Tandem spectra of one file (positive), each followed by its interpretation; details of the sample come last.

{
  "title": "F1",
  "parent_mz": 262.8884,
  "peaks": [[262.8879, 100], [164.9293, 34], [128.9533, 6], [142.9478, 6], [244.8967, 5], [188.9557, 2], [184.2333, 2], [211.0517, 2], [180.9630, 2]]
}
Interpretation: Likely inorganic or metal-containing ion. (p = 0.80). Observed at 135 s.

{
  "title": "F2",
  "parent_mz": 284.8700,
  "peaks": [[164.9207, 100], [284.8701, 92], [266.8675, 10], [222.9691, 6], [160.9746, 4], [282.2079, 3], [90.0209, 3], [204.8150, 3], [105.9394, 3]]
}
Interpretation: Likely inorganic or metal-containing ion. (p = 0.80). Observed at 143 s.

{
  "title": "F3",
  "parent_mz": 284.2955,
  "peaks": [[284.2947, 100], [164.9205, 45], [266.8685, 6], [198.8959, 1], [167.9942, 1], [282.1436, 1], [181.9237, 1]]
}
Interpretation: Tentative composition C18H38NO+. Observed at 150 s.

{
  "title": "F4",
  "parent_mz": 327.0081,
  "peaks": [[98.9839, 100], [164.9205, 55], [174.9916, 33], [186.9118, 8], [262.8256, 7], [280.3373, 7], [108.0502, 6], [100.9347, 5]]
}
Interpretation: Tentative composition C9H19Cl3O4P+. (p = 0.57). Observed at 154 s.
Chance of each structure for C9H18Cl3O4P [M+H]+: Tris(1-chloro-2-propyl)phosphate, CC(CCl)OP(=O)(OC(C)CCl)OC(C)CCl: 20%; none of these: 80%

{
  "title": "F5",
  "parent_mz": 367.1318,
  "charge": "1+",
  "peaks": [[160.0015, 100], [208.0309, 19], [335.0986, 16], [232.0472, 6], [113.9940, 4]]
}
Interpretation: Ion formula C17H23N2O5S+; adduct and structure open. A better scan would help confirm this. Observed at 164 s.

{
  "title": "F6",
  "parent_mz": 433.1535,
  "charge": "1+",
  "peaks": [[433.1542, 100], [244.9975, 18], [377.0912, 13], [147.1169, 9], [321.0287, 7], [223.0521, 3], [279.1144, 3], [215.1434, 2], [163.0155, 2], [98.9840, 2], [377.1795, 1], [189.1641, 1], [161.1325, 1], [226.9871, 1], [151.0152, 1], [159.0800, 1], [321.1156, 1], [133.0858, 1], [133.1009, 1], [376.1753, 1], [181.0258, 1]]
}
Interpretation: Mass differences fit C4H8 to 377.0912. Small ions: 161.1325 C12H17+, 147.1169 C11H15+. Candidate ion formulas, none certain: C19H31O7P2+, score 0.31. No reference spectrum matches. Observed at 178 s.

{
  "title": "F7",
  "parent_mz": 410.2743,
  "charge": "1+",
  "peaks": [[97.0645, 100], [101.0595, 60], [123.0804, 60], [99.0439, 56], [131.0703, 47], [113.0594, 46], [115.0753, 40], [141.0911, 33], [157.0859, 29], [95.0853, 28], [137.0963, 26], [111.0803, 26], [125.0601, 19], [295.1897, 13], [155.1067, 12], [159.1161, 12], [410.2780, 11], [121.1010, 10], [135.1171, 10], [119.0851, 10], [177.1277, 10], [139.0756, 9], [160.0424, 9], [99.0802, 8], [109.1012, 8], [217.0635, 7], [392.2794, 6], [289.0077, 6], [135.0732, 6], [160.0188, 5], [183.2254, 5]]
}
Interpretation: C19H40NO8+; most likely C19H36O8 as [M+NH4]+. No structure assigned. (p = 0.90). Observed at 183 s.
Peaks: 95.0853: C7H11+; 97.0645: C6H9O+; 99.0439: C5H7O2+; 99.0802: C6H11O+; 101.0595: C5H9O2+; 109.1012: C8H13+; 111.0803: C7H11O+; 113.0594: C6H9O2+; 115.0753: C6H11O2+; 119.0851: C9H11+; 121.1010: C9H13+; 123.0804: C8H11O+; 125.0601: C7H9O2+; 131.0703: C6H11O3+; 135.1171: C10H15+; 137.0963: C9H13O+; 139.0756: C8H11O2+; 141.0911: C8H13O2+; 155.1067: C9H15O2+; 157.0859: C8H13O3+; 159.1161: C12H15+; 177.1277: C12H17O+; 295.1897: C17H27O4+ loss of C2H13NO4; 410.2780: precursor

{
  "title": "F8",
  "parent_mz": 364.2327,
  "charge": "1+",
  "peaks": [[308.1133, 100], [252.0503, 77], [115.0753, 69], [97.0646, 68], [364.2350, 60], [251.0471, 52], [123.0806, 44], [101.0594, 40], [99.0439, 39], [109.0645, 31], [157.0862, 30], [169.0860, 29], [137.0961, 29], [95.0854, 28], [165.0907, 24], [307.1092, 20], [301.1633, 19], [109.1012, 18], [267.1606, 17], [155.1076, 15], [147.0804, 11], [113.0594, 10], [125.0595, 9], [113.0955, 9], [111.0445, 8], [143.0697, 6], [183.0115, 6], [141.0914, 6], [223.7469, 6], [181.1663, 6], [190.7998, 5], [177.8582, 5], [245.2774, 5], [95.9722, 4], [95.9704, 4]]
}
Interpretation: Tentative composition C17H34NO7+. (p = 0.56). Observed at 184 s.
Peaks: 95.0854: C7H11+; 97.0646: C6H9O+; 99.0439: C5H7O2+; 101.0594: C5H9O2+; 109.0645: C7H9O+; 109.1012: C8H13+; 111.0445: C6H7O2+; 113.0594: C6H9O2+; 113.0955: C7H13O+; 115.0753: C6H11O2+; 123.0806: C8H11O+; 125.0595: C7H9O2+; 137.0961: C9H13O+; 141.0914: C8H13O2+; 143.0697: C7H11O3+; 147.0804: C10H11O+; 157.0862: C8H13O3+; 165.0907: C10H13O2+ loss of C7H21NO5; 169.0860: C9H13O3+ loss of C8H21NO4; 301.1633: C15H25O6+ loss of C2H9NO; 364.2350: precursor

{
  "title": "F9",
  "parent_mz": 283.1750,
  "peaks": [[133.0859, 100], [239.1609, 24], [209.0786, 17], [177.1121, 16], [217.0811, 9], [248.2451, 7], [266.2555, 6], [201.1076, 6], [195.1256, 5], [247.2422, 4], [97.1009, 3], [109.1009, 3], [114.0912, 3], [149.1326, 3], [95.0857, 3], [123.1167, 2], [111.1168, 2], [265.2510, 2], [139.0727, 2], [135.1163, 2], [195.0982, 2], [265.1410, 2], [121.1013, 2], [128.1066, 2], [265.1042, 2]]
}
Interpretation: Tentatively Hexaethylene glycol, OCCOCCOCCOCCOCCOCCO or a related isomer (C12H26O7, [M+H]+). A better scan would help confirm this. (p = 0.70). Observed at 193 s.
Chance of each structure for C12H26O7 [M+H]+: Hexaethylene glycol, OCCOCCOCCOCCOCCOCCO: 13%; none of these: 87%
Peaks: 133.0859: C6H13O3+ loss of C6H14O4; 177.1121: C8H17O4+ loss of C4H10O3

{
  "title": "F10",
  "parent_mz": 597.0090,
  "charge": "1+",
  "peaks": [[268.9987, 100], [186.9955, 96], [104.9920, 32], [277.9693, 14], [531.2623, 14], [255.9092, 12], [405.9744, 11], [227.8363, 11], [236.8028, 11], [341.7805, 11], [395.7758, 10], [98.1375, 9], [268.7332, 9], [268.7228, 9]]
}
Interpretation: Likely salt cluster ion: C14H21O14Na8+. A better scan would help confirm this. (p = 0.91). Observed at 197 s.

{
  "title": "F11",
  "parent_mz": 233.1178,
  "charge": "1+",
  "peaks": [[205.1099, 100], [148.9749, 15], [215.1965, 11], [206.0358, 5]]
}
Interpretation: Ion formula C14H17O3+; adduct and structure open. A better scan would help confirm this. Much of the strong signal is not assigned to this ion. Observed at 206 s.

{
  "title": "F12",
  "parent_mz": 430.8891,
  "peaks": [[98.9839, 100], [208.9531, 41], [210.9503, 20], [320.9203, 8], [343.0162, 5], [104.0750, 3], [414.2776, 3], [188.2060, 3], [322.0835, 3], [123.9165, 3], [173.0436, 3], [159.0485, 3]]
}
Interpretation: Likely inorganic or metal-containing ion. (p = 0.80). Observed at 217 s.

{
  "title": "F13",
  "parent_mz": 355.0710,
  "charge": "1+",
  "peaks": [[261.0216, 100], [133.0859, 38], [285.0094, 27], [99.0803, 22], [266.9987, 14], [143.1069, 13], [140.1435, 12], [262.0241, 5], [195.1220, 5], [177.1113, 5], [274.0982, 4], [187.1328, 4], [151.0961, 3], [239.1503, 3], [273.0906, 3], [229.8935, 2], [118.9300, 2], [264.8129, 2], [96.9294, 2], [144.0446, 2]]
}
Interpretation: Likely siloxane background ion. (p = 0.95). Observed at 222 s.

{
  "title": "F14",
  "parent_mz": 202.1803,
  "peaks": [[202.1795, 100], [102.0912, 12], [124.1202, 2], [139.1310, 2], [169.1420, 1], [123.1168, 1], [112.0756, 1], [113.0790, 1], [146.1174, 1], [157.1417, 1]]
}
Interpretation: [M+H]+ of C11H23NO2; best candidate, uncertain: 4-Hydroxy-1-(2-hydroxyethyl)-2,2,6,6-tetramethylpiperidine, CC1(C)CC(O)CC(C)(C)N1CCO. A better scan would help confirm this. (p = 0.60). Observed at 225 s.
Chance of each structure for C11H23NO2 [M+H]+: 4-Hydroxy-1-(2-hydroxyethyl)-2,2,6,6-tetramethylpiperidine, CC1(C)CC(O)CC(C)(C)N1CCO: 60%; none of these: 40%
Peaks: 102.0912: C5H12NO+ loss of C6H12O; 123.1168: C9H15+ loss of C2H9NO2; 146.1174: C7H16NO2+ loss of C4H8; 202.1795: precursor

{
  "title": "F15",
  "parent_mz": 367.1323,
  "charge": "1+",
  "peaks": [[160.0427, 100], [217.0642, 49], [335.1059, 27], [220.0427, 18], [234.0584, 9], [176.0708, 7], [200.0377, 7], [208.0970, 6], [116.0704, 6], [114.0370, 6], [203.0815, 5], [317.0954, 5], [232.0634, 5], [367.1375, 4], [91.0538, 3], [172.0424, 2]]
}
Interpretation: [M+H]+ of C17H22N2O5S, probably COC(=O)C(NC(=O)Cc1ccccc1)C1NC(C(=O)O)C(C)(C)S1. Class: Carboxylic acids and derivatives. (p = 0.72). Observed at 230 s.
Chance of each structure for C17H22N2O5S [M+H]+: COC(=O)C(NC(=O)Cc1ccccc1)C1NC(C(=O)O)C(C)(C)S1: 72%; none of these: 28%
Peaks: 114.0370: C5H8NS+; 116.0704: C5H10NO2+; 160.0427: C6H10NO2S+ from *C1NC(C(=O)O)C(C)(C)S1; 176.0708: C10H10NO2+ loss of C7H13NO3S; 200.0377: C8H10NO3S+ loss of C9H13NO2; 203.0815: C11H11N2O2+ loss of C6H12O3S; 208.0970: C11H14NO3+ from *C(NC(=O)Cc1ccccc1)C(=O)OC; 220.0427: C11H10NO2S+ loss of C6H13NO3; 232.0634: C9H14NO4S+ from *C(C(=O)OC)C1NC(C(=O)O)C(C)(C)S1; 234.0584: C12H12NO2S+ loss of C5H11NO3; 317.0954: C16H17N2O3S+ loss of CH6O2; 335.1059: C16H19N2O4S+ loss of CH4O

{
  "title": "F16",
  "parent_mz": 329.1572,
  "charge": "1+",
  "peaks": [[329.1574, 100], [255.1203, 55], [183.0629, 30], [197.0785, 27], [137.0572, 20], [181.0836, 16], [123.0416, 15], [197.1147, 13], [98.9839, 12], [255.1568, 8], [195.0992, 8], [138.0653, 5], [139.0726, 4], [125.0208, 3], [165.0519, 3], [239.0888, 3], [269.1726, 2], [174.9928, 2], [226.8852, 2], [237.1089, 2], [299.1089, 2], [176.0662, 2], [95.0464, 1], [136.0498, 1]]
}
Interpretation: Mass differences fit C2H2O3 to 255.1568, C5H8O4 to 197.1147. Candidate ion formulas, none certain: C14H26NaO7+, score 0.12. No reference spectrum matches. Observed at 236 s.

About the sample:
Source: Homo sapiens
MS platform: LTQ Orbitrap Velos
Method: lipidomics, positive mode
Time: 12 hours
Treatment: MERS-CoV delta4b mutant infection
Material: Calu-3 2B4 cells
Study: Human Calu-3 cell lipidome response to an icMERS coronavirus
